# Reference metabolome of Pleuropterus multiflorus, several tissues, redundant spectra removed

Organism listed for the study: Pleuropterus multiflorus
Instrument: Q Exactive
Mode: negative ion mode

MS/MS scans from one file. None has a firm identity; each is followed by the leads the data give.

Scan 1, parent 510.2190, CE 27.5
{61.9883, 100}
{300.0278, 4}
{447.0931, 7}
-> Tentative formulas, best first: C21H36NO13- (66% of fragment height). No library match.

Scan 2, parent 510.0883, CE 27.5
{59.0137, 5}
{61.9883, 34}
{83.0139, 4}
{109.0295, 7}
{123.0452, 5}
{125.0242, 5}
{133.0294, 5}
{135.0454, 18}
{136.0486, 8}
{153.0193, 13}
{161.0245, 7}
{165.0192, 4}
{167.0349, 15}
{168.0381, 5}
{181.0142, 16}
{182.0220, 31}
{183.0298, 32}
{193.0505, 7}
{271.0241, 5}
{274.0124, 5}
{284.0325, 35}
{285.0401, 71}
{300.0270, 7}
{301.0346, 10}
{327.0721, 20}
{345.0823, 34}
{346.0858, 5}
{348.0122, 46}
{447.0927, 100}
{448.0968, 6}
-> Tentative formulas, best first: C21H20NO14- (91% of fragment height). Assuming C21H20NO14-: assigned ions: 327.0721 C14H15O9-, 285.0401 C15H9O6-, 193.0505 C10H9O4-, 183.0298 C8H7O5-, 181.0142 C8H5O5-, 167.0349 C8H7O4-, 165.0192 C8H5O4-, 161.0245 C9H5O3-, 153.0193 C7H5O4-, 135.0454 C8H7O2-, 133.0294 C8H5O2-, 125.0242 C6H5O3-, 123.0452 C7H7O2-, 109.0295 C6H5O2-, 83.0139 C4H3O2-, 59.0137 C2H3O2-. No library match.

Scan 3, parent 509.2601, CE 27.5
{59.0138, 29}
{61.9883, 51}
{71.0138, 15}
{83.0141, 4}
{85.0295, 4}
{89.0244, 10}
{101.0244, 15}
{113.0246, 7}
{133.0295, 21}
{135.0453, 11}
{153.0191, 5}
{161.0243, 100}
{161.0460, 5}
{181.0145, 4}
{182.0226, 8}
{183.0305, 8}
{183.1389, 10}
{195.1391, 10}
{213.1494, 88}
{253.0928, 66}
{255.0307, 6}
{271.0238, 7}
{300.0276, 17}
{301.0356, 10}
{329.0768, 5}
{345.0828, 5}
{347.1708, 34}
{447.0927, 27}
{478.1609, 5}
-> Tentative composition C23H41O12-. Confidence 0.81.
Annotated peaks: m/z 59.0138 C2H3O2- | m/z 71.0138 C3H3O2- | m/z 83.0141 C4H3O2- | m/z 85.0295 C4H5O2- | m/z 89.0244 C3H5O3- | m/z 101.0244 C4H5O3- | m/z 113.0246 C5H5O3- | m/z 133.0295 C8H5O2- | m/z 135.0453 C8H7O2- | m/z 153.0191 C7H5O4- | m/z 161.0243 C9H5O3- | m/z 161.0460 C6H9O5- | m/z 181.0145 C8H5O5- | m/z 183.0305 C8H7O5- | m/z 183.1389 C11H19O2- | m/z 195.1391 C12H19O2- | m/z 213.1494 C12H21O3- | m/z 253.0928 C9H17O8- | m/z 347.1708 C16H27O8-

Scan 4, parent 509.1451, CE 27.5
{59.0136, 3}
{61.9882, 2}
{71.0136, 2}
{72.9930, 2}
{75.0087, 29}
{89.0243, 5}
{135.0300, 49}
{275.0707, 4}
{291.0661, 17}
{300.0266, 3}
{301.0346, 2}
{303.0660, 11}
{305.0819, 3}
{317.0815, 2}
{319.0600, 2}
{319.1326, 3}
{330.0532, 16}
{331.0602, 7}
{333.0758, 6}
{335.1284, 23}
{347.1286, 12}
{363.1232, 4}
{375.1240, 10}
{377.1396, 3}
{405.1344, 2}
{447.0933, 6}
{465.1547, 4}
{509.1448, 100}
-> Fragments with one fitting formula: 89.0243 C3H5O3-, 75.0087 C2H3O3-, 59.0136 C2H3O2-. Formula: undetermined. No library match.

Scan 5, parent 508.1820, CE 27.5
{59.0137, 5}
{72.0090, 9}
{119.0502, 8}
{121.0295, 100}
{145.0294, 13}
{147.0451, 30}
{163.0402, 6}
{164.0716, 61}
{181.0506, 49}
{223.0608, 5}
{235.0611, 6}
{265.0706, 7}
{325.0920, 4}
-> Tentative formulas, best first: C24H30NO11- (91% of fragment height). The first would be C24H31NO11 as [M-H]-. Assuming C24H30NO11-: main product ions: 235.0611 C12H11O5-, 223.0608 C11H11O5-, 181.0506 C9H9O4-, 164.0716 C9H10NO2-, 163.0402 C9H7O3-, 147.0451 C9H7O2-, 145.0294 C9H5O2-, 121.0295 C7H5O2-, 119.0502 C8H7O-, 72.0090 C2H2NO2-, 59.0137 C2H3O2-. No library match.

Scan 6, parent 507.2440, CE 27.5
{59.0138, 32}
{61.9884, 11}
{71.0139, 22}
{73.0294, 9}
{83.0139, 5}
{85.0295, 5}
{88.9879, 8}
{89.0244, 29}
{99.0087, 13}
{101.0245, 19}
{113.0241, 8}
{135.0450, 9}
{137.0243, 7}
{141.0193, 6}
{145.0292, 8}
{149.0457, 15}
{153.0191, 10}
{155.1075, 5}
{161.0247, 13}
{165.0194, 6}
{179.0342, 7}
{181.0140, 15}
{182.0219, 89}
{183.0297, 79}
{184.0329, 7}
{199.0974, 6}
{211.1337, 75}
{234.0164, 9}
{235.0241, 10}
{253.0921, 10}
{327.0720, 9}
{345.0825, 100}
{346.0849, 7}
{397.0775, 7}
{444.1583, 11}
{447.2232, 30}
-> Tentative composition C23H39O12-. Confidence 0.82.
Annotated peaks: m/z 59.0138 C2H3O2- | m/z 71.0139 C3H3O2- | m/z 73.0294 C3H5O2- | m/z 83.0139 C4H3O2- | m/z 85.0295 C4H5O2- | m/z 88.9879 C2HO4- | m/z 89.0244 C3H5O3- | m/z 99.0087 C4H3O3- | m/z 101.0245 C4H5O3- | m/z 113.0241 C5H5O3- | m/z 135.0450 C8H7O2- | m/z 137.0243 C7H5O3- | m/z 141.0193 C6H5O4- | m/z 145.0292 C9H5O2- | m/z 149.0457 C5H9O5- | m/z 153.0191 C7H5O4- | m/z 155.1075 C9H15O2- | m/z 161.0247 C9H5O3- | m/z 165.0194 C8H5O4- | m/z 181.0140 C8H5O5- | m/z 182.0219 C8H6O5-• | m/z 183.0297 C8H7O5- | m/z 199.0974 C10H15O4- | m/z 211.1337 C12H19O3- | m/z 447.2232 C21H35O10-

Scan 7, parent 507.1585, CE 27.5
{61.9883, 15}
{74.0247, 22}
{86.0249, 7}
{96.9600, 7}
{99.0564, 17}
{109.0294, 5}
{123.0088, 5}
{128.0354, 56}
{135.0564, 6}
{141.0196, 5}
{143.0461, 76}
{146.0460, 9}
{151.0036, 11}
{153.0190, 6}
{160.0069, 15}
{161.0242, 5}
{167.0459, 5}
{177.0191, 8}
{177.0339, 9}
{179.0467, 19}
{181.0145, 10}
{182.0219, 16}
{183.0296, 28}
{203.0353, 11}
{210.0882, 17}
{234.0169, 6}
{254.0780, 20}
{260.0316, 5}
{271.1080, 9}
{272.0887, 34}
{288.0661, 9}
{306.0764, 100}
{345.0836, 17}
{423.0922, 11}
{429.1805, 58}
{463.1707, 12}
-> Mass differences fit CO2 to 463.1707. Fragments with one fitting formula: 143.0461 C5H7N2O3-, 128.0354 C5H6NO3-, 99.0564 C4H7N2O-, 86.0249 C3H4NO2-, 74.0247 C2H4NO2-. Formula: undetermined. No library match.

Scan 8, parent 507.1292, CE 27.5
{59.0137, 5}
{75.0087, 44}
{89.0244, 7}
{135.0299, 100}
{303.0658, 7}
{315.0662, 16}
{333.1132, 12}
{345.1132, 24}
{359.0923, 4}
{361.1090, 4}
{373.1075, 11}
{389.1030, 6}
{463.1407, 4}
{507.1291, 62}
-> Tentative formulas, best first: C27H23O10- (100% of fragment height). The first would be C27H24O10 as [M-H]-. Assuming C27H23O10-: fragment formulas: 463.1407 C26H23O8-, 389.1030 C23H17O6-, 373.1075 C23H17O5-, 361.1090 C22H17O5-, 359.0923 C22H15O5-, 345.1132 C22H17O4-, 333.1132 C21H17O4-, 315.0662 C20H11O4-, 303.0658 C19H11O4-, 135.0299 C4H7O5-, 89.0244 C3H5O3-, 75.0087 C2H3O3-, 59.0137 C2H3O2-. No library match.

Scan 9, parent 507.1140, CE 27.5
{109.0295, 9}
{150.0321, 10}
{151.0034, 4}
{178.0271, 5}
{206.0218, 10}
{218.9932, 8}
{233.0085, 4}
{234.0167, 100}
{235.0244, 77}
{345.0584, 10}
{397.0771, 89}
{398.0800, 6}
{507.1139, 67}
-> C23H23O13-; most likely C23H24O13 as [M-H]-. No structure assigned. Confidence 0.81.
Annotated peaks: m/z 109.0295 C6H5O2- | m/z 150.0321 C8H6O3-• | m/z 234.0167 C11H6O6-• | m/z 235.0244 C11H7O6- | m/z 397.0771 C17H17O11- | m/z 507.1139 C23H23O13- precursor

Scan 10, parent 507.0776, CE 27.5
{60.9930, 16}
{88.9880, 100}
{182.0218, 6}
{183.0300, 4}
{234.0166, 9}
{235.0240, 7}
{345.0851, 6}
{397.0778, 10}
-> Tentative composition C22H19O14-. Confidence 0.90.
Annotated peaks: m/z 60.9930 CHO3- | m/z 88.9880 C2HO4- | m/z 183.0300 C8H7O5-

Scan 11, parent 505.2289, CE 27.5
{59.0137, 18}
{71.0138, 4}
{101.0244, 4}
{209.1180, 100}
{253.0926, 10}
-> Tentative composition C23H37O12-. Confidence 0.64.
Annotated peaks: m/z 59.0137 C2H3O2- | m/z 71.0138 C3H3O2- | m/z 101.0244 C4H5O3- | m/z 209.1180 C12H17O3- | m/z 253.0926 C9H17O8-

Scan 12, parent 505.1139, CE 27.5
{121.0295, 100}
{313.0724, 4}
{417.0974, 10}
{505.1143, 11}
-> Tentative composition C27H21O10-. Confidence 0.66.
Annotated peaks: m/z 121.0295 C7H5O2- | m/z 313.0724 C17H13O6- | m/z 417.0974 C24H17O7- | m/z 505.1143 C27H21O10- precursor

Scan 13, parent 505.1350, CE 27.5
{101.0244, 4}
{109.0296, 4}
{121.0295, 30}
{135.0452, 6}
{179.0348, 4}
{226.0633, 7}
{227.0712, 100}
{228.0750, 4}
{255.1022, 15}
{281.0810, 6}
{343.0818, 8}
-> Tentative composition C24H25O12-. Confidence 0.87.
Annotated peaks: m/z 101.0244 C4H5O3- | m/z 109.0296 C6H5O2- | m/z 121.0295 C7H5O2- | m/z 135.0452 C8H7O2- | m/z 179.0348 C9H7O4- | m/z 227.0712 C14H11O3- | m/z 255.1022 C16H15O3- | m/z 343.0818 C18H15O7-

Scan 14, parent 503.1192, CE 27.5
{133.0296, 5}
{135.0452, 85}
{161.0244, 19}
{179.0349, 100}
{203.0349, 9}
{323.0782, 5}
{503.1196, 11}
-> [M-H]- of C24H24O12; a weak lead is O=C(C=Cc1ccc(O)c(O)c1)OC1OC(CO)C(O)C(O)C1OC(=O)C=Cc1ccc(O)c(O)c1 or something close to it. Likely class: Cinnamic acids and derivatives. Confidence 0.53.
Chance of each structure for C24H24O12 [M-H]-: 0.06 O=C(C=Cc1ccc(O)c(O)c1)OC1OC(CO)C(O)C(O)C1OC(=O)C=Cc1ccc(O)c(O)c1 | 0.04 O=C(C=Cc1ccc(O)c(O)c1)OC1OC(CO)C(O)C(OC(=O)C=Cc2ccc(O)c(O)c2)C1O | 0.90 not listed
Annotated peaks: m/z 133.0296 C8H5O2- | m/z 135.0452 C8H7O2- | m/z 161.0244 C9H5O3- | m/z 179.0349 C9H7O4- | m/z 203.0349 C11H7O4- | m/z 323.0782 C15H15O8- | m/z 503.1196 C24H23O12- precursor

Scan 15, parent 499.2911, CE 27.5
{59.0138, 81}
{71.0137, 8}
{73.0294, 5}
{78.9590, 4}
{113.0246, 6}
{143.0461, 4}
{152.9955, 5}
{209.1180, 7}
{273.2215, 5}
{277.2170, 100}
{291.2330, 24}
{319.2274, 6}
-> Tentative composition C26H43O9-. Confidence 0.54.
Annotated peaks: m/z 59.0138 C2H3O2- | m/z 71.0137 C3H3O2- | m/z 73.0294 C3H5O2- | m/z 113.0246 C5H5O3- | m/z 209.1180 C12H17O3- | m/z 277.2170 C18H29O2- | m/z 291.2330 C19H31O2- | m/z 319.2274 C20H31O3-

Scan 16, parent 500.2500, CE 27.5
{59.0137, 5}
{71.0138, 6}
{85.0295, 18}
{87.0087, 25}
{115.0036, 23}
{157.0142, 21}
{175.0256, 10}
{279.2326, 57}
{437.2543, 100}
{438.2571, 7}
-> Tentative formulas, best first: C24H38NO10- (84% of fragment height). The first would be C24H39NO10 as [M-H]-. Assuming C24H38NO10-: fragment formulas: 279.2326 C18H31O2-, 175.0256 C6H7O6-, 157.0142 C6H5O5-, 115.0036 C4H3O4-, 87.0087 C3H3O3-, 85.0295 C4H5O2-, 71.0138 C3H3O2-, 59.0137 C2H3O2-. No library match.
